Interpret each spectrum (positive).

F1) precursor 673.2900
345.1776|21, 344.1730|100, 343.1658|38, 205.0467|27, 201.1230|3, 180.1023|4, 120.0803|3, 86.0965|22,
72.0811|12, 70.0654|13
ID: Low-mass fragments fit 86.0965 C5H12N+, 72.0811 C4H10N+, 70.0654 C4H8N+. Possible markers: 86.0965 (leucine or isoleucine immonium). Formula: undetermined. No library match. RT 2.8 min.

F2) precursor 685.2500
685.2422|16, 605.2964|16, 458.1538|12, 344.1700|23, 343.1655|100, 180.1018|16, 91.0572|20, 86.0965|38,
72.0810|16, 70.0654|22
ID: Mass differences fit SO3 to 605.2964. Low-mass fragments fit 86.0965 C5H12N+, 72.0810 C4H10N+, 70.0654 C4H8N+. Possible markers: 86.0965 (leucine or isoleucine immonium), 70.0654 (proline immonium). Formula: undetermined. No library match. RT 2.8 min.

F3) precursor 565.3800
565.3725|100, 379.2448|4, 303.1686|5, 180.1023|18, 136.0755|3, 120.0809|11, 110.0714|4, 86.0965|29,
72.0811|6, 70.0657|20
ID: Low-mass fragments fit 120.0809 C8H10N+, 86.0965 C5H12N+, 72.0811 C4H10N+, 70.0657 C4H8N+. Possible markers: 120.0809 (phenylalanine immonium), 86.0965 (leucine or isoleucine immonium), 70.0657 (proline immonium). Formula: undetermined. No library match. RT 2.8 min.

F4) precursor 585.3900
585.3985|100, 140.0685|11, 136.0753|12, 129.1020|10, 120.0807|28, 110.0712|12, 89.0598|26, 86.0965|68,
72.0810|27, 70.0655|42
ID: Low-mass fragments fit 120.0807 C8H10N+, 89.0598 C4H9O2+, 86.0965 C5H12N+, 72.0810 C4H10N+, 70.0655 C4H8N+. Possible markers: 120.0807 (phenylalanine immonium), 89.0598 (polyethylene glycol unit), 86.0965 (leucine or isoleucine immonium). Formula: undetermined. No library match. RT 2.8 min.

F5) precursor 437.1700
437.1706|60 C24H25N2O6+ precursor, 421.1464|30, 420.1447|82 C24H22NO6+ (NH3 lost), 379.0998|31, 378.0975|100 C21H16NO6+ (C3H9N lost), 149.0234|16 C8H5O3+, 120.0809|20 C8H10N+, 116.0706|21 C5H10NO2+,
72.0811|97 C4H10N+, 70.0655|16 C4H8N+
ID: Ion formula probably C24H25N2O6+. This scan alone may not settle the call. RT 2.9 min.

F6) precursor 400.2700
347.2221|50 C21H31O4+ (2 H2O + NH3 lost), 330.2146|26, 329.2110|100 C21H29O3+ (H9NO3 lost), 312.2039|12, 311.1996|57 C21H27O2+ (H11NO4 lost), 265.1948|14 C20H25+, 187.1149|12, 161.1329|17 C12H17+,
159.1167|20 C12H15+, 145.1014|16 C11H13+
ID: Likely formula C21H34O6 ([M+NH4]+, ion C21H38NO6+). Class: Steroids and steroid derivatives. RT 2.9 min.

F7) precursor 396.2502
396.2493|100 C20H34N3O5+ precursor, 350.2439|23 C19H32N3O3+ (CH2O2 lost), 236.0989|5, 176.0787|6, 175.0754|4 C11H11O2+, 156.0769|20 C6H10N3O2+, 112.0870|4 C5H10N3+, 110.0713|39 C5H8N3+,
95.0604|5 C5H7N2+, 87.0440|6 C4H7O2+
ID: Likely formula C20H33N3O5 ([M+H]+, ion C20H34N3O5+). Class: Carboxylic acids and derivatives. RT 2.9 min.
Candidates for C20H33N3O5 [M+H]+, with the chance of each: O=C(O)CCCCCCCCCCCCC(=O)NC(Cc1cnc[nH]1)C(=O)O (in silico): 0.15; CCCCCCCCCCOC(=O)CCC(=O)NC(Cc1cnc[nH]1)C(=O)O (in silico): 0.03; none of these: 0.82

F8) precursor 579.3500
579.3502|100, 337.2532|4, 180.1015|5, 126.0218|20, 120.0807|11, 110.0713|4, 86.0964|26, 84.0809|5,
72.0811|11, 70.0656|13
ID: Low-mass fragments fit 120.0807 C8H10N+, 86.0964 C5H12N+, 84.0809 C5H10N+, 72.0811 C4H10N+, 70.0656 C4H8N+. Possible markers: 120.0807 (phenylalanine immonium), 86.0964 (leucine or isoleucine immonium), 84.0809 (lysine or pipecolate immonium). Formula: undetermined. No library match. RT 2.9 min.

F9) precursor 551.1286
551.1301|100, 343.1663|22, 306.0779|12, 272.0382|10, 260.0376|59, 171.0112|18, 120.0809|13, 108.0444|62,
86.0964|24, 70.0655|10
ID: Low-mass fragments fit 120.0809 C8H10N+, 86.0964 C5H12N+, 70.0655 C4H8N+. Possible markers: 120.0809 (phenylalanine immonium), 86.0964 (leucine or isoleucine immonium), 70.0655 (proline immonium). Formula: undetermined. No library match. RT 2.9 min.

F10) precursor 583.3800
583.3829|100 C28H51N6O7+ precursor, 159.0912|4 C10H11N2+, 157.0967|4 C7H13N2O2+, 129.1018|6 C6H13N2O+, 120.0805|13 C8H10N+, 89.0713|4 C3H9N2O+, 86.0966|27 C5H12N+, 84.0809|6 C5H10N+,
72.0811|14 C4H10N+, 70.0654|20 C4H8N+
ID: Likely formula C28H50N6O7 ([M+H]+, ion C28H51N6O7+). This scan alone may not settle the call. RT 2.9 min.

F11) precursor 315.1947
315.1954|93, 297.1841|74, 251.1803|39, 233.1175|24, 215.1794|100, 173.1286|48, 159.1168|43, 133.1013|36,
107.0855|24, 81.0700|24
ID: Mass differences fit H2O to 297.1841, CH2O2 + H2O to 251.1803. Low-mass fragments fit 159.1168 C12H15+, 133.1013 C10H13+, 107.0855 C8H11+, 81.0700 C6H9+. Formula: undetermined. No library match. RT 2.9 min.

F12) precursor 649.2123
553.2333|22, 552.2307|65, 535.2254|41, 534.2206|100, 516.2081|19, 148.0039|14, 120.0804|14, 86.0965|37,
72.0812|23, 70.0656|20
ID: Low-mass fragments fit 120.0804 C8H10N+, 86.0965 C5H12N+, 72.0812 C4H10N+, 70.0656 C4H8N+. Possible markers: 86.0965 (leucine or isoleucine immonium), 70.0656 (proline immonium). Formula: undetermined. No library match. RT 2.9 min.

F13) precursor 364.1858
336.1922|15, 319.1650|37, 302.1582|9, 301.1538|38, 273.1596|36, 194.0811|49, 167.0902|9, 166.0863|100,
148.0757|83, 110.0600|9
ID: Mass differences fit CO to 336.1922, CH3NO to 319.1650. Candidate ion formulas, none certain: C18H26N3O5+, score 0.27. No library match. RT 2.9 min.

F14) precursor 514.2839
479.2656|17, 478.2617|47 C26H40NO5S+ (2 H2O lost), 433.3304|22, 353.2475|34 C24H33O2+, 336.2416|21, 335.2367|61 C24H31O+, 208.0637|18 C7H14NO4S+, 126.0219|100 C2H8NO3S+,
86.0966|20 C5H12N+, 70.0654|18 C4H8N+
ID: Likely formula C26H43NO7S ([M+H]+, ion C26H44NO7S+). Class: Steroids and steroid derivatives. RT 2.9 min.
Candidates for C26H43NO7S [M+H]+, with the chance of each: 7-oxo-taurodeoxycholate, CC(CCC(=O)NCCS(=O)(=O)O)C1CCC2C3C(=O)CC4CC(O)CCC4(C)C3CC(O)C12C: 0.11; CC(CCC(=O)NCCS(=O)(=O)O)C1CCC2C3C(=O)C(O)C4CC(O)CCC4(C)C3CCC12C (in silico): 0.06; none of these: 0.83

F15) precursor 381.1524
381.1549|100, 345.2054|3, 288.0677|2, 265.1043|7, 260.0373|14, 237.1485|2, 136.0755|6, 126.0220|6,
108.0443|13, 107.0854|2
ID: Ion formula probably C17H26NaO8+. This ion alone may not settle the call. RT 2.9 min.

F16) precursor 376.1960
323.1489|47 C17H23O6+ (2 H2O + NH3 lost), 305.1382|23 C17H21O5+ (H9NO3 lost), 225.1122|88 C12H17O4+, 207.1015|93, 189.0909|100 C12H13O2+, 179.1068|52 C11H15O2+, 165.0911|22 C10H13O2+, 161.0962|83 C11H13O+,
147.0804|48 C10H11O+, 119.0855|23 C9H11+
ID: Ion formula probably C17H30NO8+. RT 2.9 min.

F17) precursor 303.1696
303.1695|4 C17H23N2O3+ precursor, 181.1053|11, 180.1019|100 C10H14NO2+, 138.0914|3, 124.0757|23 C7H10NO+
ID: Ion formula probably C17H23N2O3+. May be an in-source fragment. RT 2.9 min.

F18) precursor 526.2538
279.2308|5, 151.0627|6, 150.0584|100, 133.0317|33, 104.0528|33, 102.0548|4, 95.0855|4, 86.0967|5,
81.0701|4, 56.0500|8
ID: Ion formula probably C26H37N3NaO7+. This ion alone may not settle the call. Much of the strong signal is not assigned to this ion. RT 2.9 min.

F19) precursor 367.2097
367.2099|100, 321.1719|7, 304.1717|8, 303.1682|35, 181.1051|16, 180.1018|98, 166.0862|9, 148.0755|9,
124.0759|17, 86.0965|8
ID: Ion formula probably C18H32NaO6+. This ion alone may not settle the call. Much of the strong signal is not assigned to this ion. RT 2.9 min.

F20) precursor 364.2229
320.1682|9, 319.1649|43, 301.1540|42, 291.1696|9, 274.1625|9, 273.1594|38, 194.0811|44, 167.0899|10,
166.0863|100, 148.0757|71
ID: Mass differences fit C2H7N to 319.1649, C3H9NO2 to 273.1594. Candidate ion formulas, none certain: C19H30N3O4+, score 0.33. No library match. RT 2.9 min.

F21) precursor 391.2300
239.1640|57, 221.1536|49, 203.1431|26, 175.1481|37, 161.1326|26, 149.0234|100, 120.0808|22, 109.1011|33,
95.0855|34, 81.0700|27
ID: Low-mass fragments fit 161.1326 C12H17+, 120.0808 C8H10N+, 109.1011 C8H13+, 95.0855 C7H11+, 81.0700 C6H9+. Possible markers: 120.0808 (phenylalanine immonium). Formula: undetermined. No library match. RT 3.0 min.

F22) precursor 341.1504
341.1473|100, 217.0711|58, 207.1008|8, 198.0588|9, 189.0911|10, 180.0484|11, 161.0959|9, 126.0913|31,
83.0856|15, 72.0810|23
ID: Low-mass fragments fit 83.0856 C6H11+, 72.0810 C4H10N+. Formula: undetermined. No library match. RT 3.0 min.

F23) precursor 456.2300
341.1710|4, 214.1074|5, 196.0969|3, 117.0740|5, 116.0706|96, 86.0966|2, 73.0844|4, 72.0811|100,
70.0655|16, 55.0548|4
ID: Low-mass fragments fit 116.0706 C5H10NO2+, 72.0811 C4H10N+, 70.0655 C4H8N+. Possible markers: 70.0655 (proline immonium). Formula: undetermined. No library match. RT 3.0 min.

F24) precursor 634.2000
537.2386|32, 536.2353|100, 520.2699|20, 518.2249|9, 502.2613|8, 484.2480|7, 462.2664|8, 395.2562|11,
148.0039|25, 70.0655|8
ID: Low-mass fragments fit 70.0655 C4H8N+. Formula: undetermined. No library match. RT 3.0 min.

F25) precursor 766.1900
750.1705|58 C37H38N2O9S3+•, 749.1666|100 C37H37N2O9S3+ (NH3 lost), 458.0705|40, 312.1617|21, 306.0787|67, 284.1424|37, 171.0108|85 C7H7O3S+, 136.0757|9 C8H10NO+,
86.0967|31 C5H12N+, 70.0655|17 C4H8N+
ID: Likely Acid Blue 9, CCN(Cc1cccc(S(=O)(=O)O)c1)c1ccc(C(=C2C=CC(=[N+](CC)Cc3cccc(S(=O)(=O)[O-])c3)C=C2)c2ccccc2S(=O)(=O)O)cc1 (C37H36N2O9S3, [M+NH4]+). Class: Benzene and substituted derivatives. RT 3.0 min.
Candidates for C37H36N2O9S3 [M+NH4]+, with the chance of each: Acid Blue 9, CCN(Cc1cccc(S(=O)(=O)O)c1)c1ccc(C(=C2C=CC(=[N+](CC)Cc3cccc(S(=O)(=O)[O-])c3)C=C2)c2ccccc2S(=O)(=O)O)cc1: 0.74; CCN(Cc1ccccc1S(=O)(=O)O)c1ccc(C(=C2C=CC(=[N+](CC)Cc3ccccc3S(=O)(=O)O)C=C2)c2ccccc2S(=O)(=O)[O-])cc1: 0.03; C.I. Acid Green 5, CCN(Cc1cccc(S(=O)(=O)O)c1)c1ccc(C(=C2C=CC(=[N+](CC)Cc3cccc(S(=O)(=O)[O-])c3)C=C2)c2ccc(S(=O)(=O)O)cc2)cc1: 0.03; none of these: 0.20

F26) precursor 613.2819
498.2882|18, 480.2778|32 C22H42NO10+, 463.2704|40, 462.2672|100 C22H40NO9+, 338.2556|16, 337.2522|55, 319.2417|26, 227.1433|17 C16H19O+,
209.1326|17, 126.0220|42 C2H8NO3S+
ID: Tentatively 3-Sulfocholyltaurine, CC(CCC(=O)NCCS(=O)(=O)O)C1CCC2C3C(O)CC4CC(OS(=O)(=O)O)CCC4(C)C3CC(O)C12C or a related isomer (C26H45NO10S2, [M+NH4]+). Class: Steroids and steroid derivatives. RT 3.0 min.
Candidates for C26H45NO10S2 [M+NH4]+, with the chance of each: 3-Sulfocholyltaurine, CC(CCC(=O)NCCS(=O)(=O)O)C1CCC2C3C(O)CC4CC(OS(=O)(=O)O)CCC4(C)C3CC(O)C12C: 0.28; CC(CCC(=O)NCCS(=O)(=O)O)C1CCC2C3C(OS(=O)(=O)O)CC4CC(O)CCC4(C)C3CC(O)C12C: 0.14; CC(CCC(=O)NCCS(=O)(=O)O)C1CCC2C3C(O)CC4CC(O)CCC4(C)C3CC(OS(=O)(=O)O)C12C (in silico): 0.03; none of these: 0.55

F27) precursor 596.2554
463.2702|34, 462.2672|100 C22H40NO9+, 338.2555|18, 337.2521|63 C24H33O+, 319.2418|31 C24H31+, 227.1434|24 C16H19O+, 209.1325|26 C16H17+, 208.0638|22 C7H14NO4S+,
199.1479|14 C15H19+, 126.0219|70 C2H8NO3S+
ID: Tentatively 3-Sulfocholyltaurine, CC(CCC(=O)NCCS(=O)(=O)O)C1CCC2C3C(O)CC4CC(OS(=O)(=O)O)CCC4(C)C3CC(O)C12C or a related isomer (C26H45NO10S2, [M+H]+). Class: Steroids and steroid derivatives. RT 3.1 min.
Candidates for C26H45NO10S2 [M+H]+, with the chance of each: 3-Sulfocholyltaurine, CC(CCC(=O)NCCS(=O)(=O)O)C1CCC2C3C(O)CC4CC(OS(=O)(=O)O)CCC4(C)C3CC(O)C12C: 0.40; CC(CCC(=O)NCCS(=O)(=O)O)C1CCC2C3C(OS(=O)(=O)O)CC4CC(O)CCC4(C)C3CC(O)C12C: 0.13; CC(CCC(=O)NCCS(=O)(=O)O)C1CCC2C3C(OS(=O)(=O)O)C(O)C4CC(O)CCC4(C)C3CCC12C: 0.06; none of these: 0.41

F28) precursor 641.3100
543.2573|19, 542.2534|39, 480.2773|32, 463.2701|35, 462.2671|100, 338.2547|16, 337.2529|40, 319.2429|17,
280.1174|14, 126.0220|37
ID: Formula: undetermined. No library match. RT 3.1 min.

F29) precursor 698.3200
698.3231|19 C35H48N5O8S+ precursor, 573.2369|16 C28H37N4O7S+, 451.1731|23, 450.1695|100 C21H28N3O6S+, 325.1544|11, 301.1541|20, 284.1498|12, 283.1436|22,
225.1392|9, 180.1018|16 C10H14NO2+
ID: Likely formula C35H47N5O8S ([M+H]+, ion C35H48N5O8S+). Class: Tetrapyrroles and derivatives. RT 3.1 min.

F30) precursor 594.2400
479.2652|29, 478.2625|82, 460.2517|54, 353.2480|27 C24H33O2+, 345.1731|30, 344.1704|44, 336.2394|29, 335.2369|96 C24H31O+,
208.0641|59 C7H14NO4S+, 126.0221|100 C2H8NO3S+
ID: Likely formula C26H43NO10S2 ([M+H]+, ion C26H44NO10S2+). Class: Steroids and steroid derivatives. RT 3.1 min.

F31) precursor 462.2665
462.2673|59 C26H40NO4S+ precursor, 338.2556|18, 337.2523|74 C24H33O+, 319.2419|37 C24H31+, 227.1434|38 C16H19O+, 209.1326|35 C16H17+, 208.0640|22 C7H14NO4S+, 199.1481|21 C15H19+,
159.1169|20 C12H15+, 126.0220|100 C2H8NO3S+
ID: Ion formula probably C26H40NO4S+. RT 3.1 min.

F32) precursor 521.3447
484.2484|16, 457.3314|21 C29H45O4+ (CH2O2 + H2O lost), 217.1588|16 C15H21O+, 199.1480|21 C15H19+, 187.1480|17 C14H19+, 173.1326|14 C13H17+, 159.1169|14 C12H15+, 148.0038|100,
145.1012|17 C11H13+, 119.0856|15 C9H11+
ID: Composition C30H49O7+; not identified further. RT 3.2 min.

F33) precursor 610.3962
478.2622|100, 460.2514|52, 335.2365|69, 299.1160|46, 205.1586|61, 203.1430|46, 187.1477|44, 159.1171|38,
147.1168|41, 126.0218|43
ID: Low-mass fragments fit 159.1171 C12H15+, 147.1168 C11H15+. Formula: undetermined. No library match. RT 3.2 min.

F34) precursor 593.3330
593.3332|20 C33H45N4O6+ precursor, 469.2551|8, 468.2486|11 C26H34N3O5+, 345.1761|18, 344.1724|100 C19H24N2O4+•, 343.1654|42 C19H23N2O4+, 285.1592|6 C17H21N2O2+, 271.1433|3
ID: Likely formula C33H44N4O6 ([M+H]+, ion C33H45N4O6+). Class: Tetrapyrroles and derivatives. RT 3.2 min.
Candidates for C33H44N4O6 [M+H]+, with the chance of each: CCC1=C(C)C(Cc2[nH]c(C=C3N=C(CC4NC(=O)C(C)C4CC)C(C)=C3CCC(=O)O)c(CCC(=O)O)c2C)NC1=O (in silico): 0.16; none of these: 0.84

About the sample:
Species: Mus musculus
Acquired on: Q Exactive
Preparation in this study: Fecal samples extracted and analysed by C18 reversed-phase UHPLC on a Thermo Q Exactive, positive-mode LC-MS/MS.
Run details: medium: high-fat diet; time: before sleep disruption; material: feces; treatment: sleep disruption; method: C18 RP UHPLC, Q Exactive, positive mode; strain: C57BL/6N; latitude and longitude as deposited: 42.06 N, 87.67 W
Dataset: ONR MouseStudy
Keywords: Sleep Disruption
